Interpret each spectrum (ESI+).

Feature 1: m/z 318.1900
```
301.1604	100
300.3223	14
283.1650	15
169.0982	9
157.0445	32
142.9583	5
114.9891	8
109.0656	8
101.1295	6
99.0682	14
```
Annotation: The ion is C15H28NO6+. This scan alone may not settle the call. Retention time: 105 s.

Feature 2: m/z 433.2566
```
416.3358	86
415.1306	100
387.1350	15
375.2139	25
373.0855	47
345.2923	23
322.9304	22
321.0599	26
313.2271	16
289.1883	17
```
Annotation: Best ion formula, uncertain: C25H37O6+. This scan alone may not settle the call. Some main peaks are unassigned, so the spectrum may be mixed. Retention time: 99 s.

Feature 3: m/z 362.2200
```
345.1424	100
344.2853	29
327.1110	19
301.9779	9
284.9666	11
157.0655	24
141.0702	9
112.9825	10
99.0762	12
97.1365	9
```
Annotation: Best ion formula, uncertain: C17H32NO7+. This scan alone may not settle the call. Some main peaks are unassigned, so the spectrum may be mixed. Retention time: 112 s.

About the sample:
Acquired on: LTQ Velos ETD
Sample metadata: method: lipidomics LC-MS/MS positive mode; run type: blank
Dataset: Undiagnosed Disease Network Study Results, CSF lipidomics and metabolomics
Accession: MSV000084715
